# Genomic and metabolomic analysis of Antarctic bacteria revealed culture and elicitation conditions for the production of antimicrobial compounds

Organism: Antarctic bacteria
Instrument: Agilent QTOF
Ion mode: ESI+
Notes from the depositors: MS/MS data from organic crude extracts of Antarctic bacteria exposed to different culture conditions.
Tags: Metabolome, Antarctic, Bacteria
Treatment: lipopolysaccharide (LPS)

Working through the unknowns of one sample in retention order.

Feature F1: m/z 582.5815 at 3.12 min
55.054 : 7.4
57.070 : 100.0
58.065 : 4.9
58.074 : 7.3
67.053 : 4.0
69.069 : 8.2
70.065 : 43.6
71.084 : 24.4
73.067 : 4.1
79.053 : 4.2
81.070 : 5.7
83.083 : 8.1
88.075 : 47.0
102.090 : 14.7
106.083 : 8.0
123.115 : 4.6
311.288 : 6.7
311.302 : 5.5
Candidate ion formulas, none certain: C37H76NO3+, score 0.72. The first would be C37H75NO3 as [M+H]+. If C37H76NO3+: fragments: 123.115 C9H15+, 102.090 C5H12NO+, 88.075 C4H10NO+, 81.070 C6H9+, 79.053 C6H7+, 71.084 C5H11+, 70.065 C4H8N+, 69.069 C5H9+, 67.053 C5H7+, 58.065 C3H8N+, 57.070 C4H9+, 55.054 C4H7+.

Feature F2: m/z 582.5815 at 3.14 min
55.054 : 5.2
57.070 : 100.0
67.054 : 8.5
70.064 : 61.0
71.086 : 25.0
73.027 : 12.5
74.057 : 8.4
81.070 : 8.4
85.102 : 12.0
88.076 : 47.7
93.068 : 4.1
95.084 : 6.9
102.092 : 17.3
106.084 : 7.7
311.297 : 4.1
Candidate ion formulas, none certain: C37H76NO3+, score 0.74. The first would be C37H75NO3 as [M+H]+. If C37H76NO3+: main product ions: 102.092 C5H12NO+, 95.084 C7H11+, 93.068 C7H9+, 88.076 C4H10NO+, 85.102 C6H13+, 81.070 C6H9+, 73.027 C3H5O2+, 71.086 C5H11+, 70.064 C4H8N+, 67.054 C5H7+, 57.070 C4H9+, 55.054 C4H7+.

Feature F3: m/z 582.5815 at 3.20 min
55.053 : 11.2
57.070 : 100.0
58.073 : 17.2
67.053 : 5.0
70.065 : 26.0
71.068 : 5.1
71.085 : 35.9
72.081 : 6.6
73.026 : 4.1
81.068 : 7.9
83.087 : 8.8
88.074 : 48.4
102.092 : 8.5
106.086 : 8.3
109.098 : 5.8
Candidate ion formulas, none certain: C37H76NO3+, score 0.75. The first would be C37H75NO3 as [M+H]+. If C37H76NO3+: peaks explained: 106.086 C4H12NO2+, 102.092 C5H12NO+, 88.074 C4H10NO+, 72.081 C4H10N+, 71.085 C5H11+, 70.065 C4H8N+, 67.053 C5H7+, 57.070 C4H9+, 55.053 C4H7+.

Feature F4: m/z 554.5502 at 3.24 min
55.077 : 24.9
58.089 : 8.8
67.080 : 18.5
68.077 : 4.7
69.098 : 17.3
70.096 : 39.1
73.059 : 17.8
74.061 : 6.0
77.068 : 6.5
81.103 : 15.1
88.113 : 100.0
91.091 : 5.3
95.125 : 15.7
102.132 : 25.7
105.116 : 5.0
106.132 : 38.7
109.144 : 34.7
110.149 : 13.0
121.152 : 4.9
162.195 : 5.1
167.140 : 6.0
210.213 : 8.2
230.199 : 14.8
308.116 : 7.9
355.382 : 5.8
Tentative composition C35H72NO3+. This scan alone may not settle the call. Some main peaks are unassigned, so the spectrum may be mixed.

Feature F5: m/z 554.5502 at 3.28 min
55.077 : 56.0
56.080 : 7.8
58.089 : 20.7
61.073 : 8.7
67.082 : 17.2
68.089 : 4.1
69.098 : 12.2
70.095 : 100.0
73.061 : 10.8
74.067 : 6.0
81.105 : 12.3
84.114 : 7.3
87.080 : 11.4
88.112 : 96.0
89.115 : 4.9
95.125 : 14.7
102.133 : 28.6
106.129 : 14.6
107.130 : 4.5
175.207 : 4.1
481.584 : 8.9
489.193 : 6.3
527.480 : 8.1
Tentative composition C35H72NO3+. This scan alone may not settle the call. Some main peaks are unassigned, so the spectrum may be mixed.

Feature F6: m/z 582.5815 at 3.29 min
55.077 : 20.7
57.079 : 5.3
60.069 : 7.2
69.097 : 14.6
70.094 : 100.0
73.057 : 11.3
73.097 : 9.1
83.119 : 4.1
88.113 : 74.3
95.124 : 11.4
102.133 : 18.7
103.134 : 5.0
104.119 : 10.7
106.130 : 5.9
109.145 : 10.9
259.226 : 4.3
Fragments with one fitting formula: 104.119 C4H14N3+, 88.113 C5H14N+.

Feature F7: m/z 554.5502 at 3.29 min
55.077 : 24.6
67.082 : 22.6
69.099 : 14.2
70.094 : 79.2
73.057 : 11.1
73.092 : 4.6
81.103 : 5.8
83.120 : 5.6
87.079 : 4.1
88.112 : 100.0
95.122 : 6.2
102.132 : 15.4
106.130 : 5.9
Tentative composition C35H72NO3+. This scan alone may not settle the call. Some main peaks are unassigned, so the spectrum may be mixed.

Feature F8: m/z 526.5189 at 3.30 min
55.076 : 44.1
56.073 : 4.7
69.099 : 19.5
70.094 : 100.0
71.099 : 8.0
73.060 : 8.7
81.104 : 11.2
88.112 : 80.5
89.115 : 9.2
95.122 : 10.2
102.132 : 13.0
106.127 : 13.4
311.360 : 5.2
Ion formula C33H68NO3+; adduct and structure open. This scan alone may not settle the call. Some main peaks are unassigned, so the spectrum may be mixed.
